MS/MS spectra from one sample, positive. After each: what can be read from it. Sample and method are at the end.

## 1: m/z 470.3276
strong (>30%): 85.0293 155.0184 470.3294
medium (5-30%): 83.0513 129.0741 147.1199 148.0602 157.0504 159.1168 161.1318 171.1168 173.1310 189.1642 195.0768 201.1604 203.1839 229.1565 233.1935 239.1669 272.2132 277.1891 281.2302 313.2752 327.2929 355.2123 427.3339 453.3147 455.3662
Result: By mass alone: 171.1168 C13H15+, 159.1168 C12H15+, 85.0293 C4H5O2+. Retention 446 s.

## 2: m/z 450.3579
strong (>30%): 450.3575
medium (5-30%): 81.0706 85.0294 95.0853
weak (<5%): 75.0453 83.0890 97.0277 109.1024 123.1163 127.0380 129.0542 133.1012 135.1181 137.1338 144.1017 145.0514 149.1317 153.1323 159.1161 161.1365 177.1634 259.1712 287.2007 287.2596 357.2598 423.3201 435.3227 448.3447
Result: Ranked ion formulas (unconfirmed): C27H48NO4+, score 0.78. If C27H48NO4+: fragments: 287.2596 C17H35O3+, 177.1634 C13H21+, 159.1161 C12H15+, 149.1317 C11H17+, 144.1017 C7H14NO2+, 137.1338 C10H17+, 135.1181 C10H15+, 133.1012 C10H13+, 129.0542 C6H9O3+, 127.0380 C6H7O3+, 123.1163 C9H15+, 109.1024 C8H13+, 97.0277 C5H5O2+, 95.0853 C7H11+, 85.0294 C4H5O2+, 81.0706 C6H9+, 75.0453 C3H7O2+. Retention 450 s.

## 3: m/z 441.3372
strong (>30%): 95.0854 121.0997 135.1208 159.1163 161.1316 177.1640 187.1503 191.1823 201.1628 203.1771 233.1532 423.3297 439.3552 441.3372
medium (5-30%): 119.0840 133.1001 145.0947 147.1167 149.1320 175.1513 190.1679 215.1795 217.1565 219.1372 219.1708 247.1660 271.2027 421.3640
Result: Composition C29H45O3+; not identified further. Retention 460 s.

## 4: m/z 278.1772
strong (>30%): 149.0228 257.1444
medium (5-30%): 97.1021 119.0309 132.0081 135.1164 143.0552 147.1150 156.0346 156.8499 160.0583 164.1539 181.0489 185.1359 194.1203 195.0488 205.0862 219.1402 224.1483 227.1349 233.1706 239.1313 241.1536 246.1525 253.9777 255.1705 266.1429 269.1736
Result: By mass alone: 97.1021 C7H13+. Ranked ion formulas (unconfirmed): C13H28NO3S+, score 0.29. Retention 466 s.

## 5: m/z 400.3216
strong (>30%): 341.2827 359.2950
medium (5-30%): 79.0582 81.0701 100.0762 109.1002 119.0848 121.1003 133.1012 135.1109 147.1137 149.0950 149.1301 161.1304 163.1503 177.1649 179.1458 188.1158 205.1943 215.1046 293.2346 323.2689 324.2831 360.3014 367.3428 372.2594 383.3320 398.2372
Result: Tentative composition C26H42NO2+. Confidence 0.81. Retention 473 s.
Peak assignments: m/z 359.2950 C24H39O2+ (loss of C2H3N); m/z 341.2827 C24H37O+ (loss of C2H5NO); m/z 205.1943 C15H25+; m/z 177.1649 C13H21+; m/z 149.0950 C10H13O+; m/z 133.1012 C10H13+; m/z 121.1003 C9H13+; m/z 119.0848 C9H11+; m/z 109.1002 C8H13+; m/z 100.0762 C5H10NO+; m/z 81.0701 C6H9+

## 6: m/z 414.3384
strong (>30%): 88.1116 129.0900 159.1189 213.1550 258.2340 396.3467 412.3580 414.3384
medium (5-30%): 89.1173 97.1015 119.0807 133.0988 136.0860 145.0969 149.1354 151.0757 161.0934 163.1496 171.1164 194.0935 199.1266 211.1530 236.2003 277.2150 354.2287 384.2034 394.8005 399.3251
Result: Tentative composition C27H44NO2+. Retention 501 s.

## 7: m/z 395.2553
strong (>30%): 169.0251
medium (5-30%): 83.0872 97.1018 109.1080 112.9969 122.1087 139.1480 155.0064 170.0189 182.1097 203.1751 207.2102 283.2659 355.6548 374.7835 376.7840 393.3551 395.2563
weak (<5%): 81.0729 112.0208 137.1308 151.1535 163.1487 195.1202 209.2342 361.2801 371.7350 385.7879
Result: By mass alone: 139.1480 C10H19+, 97.1018 C7H13+. Retention 502 s.

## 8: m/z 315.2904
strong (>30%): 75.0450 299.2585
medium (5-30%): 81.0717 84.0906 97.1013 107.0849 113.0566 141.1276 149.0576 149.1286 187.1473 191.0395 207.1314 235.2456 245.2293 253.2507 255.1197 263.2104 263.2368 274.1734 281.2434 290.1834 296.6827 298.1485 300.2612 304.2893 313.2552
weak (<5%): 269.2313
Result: Tentative composition C19H39O3+. Confidence 0.60. Retention 510 s.
Peak assignments: m/z 299.2585 C18H35O3+ (loss of CH4); m/z 263.2368 C18H31O+ (loss of CH8O2); m/z 253.2507 C17H33O+ (loss of C2H6O2); m/z 141.1276 C9H17O+; m/z 107.0849 C8H11+; m/z 97.1013 C7H13+; m/z 75.0450 C3H7O2+

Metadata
Organism or sample type: Mus musculus
Acquired on: maXis
Treatment: Streptococcus with PIC
Material: cecum
Data set: CalTech murine model autism study
Tags: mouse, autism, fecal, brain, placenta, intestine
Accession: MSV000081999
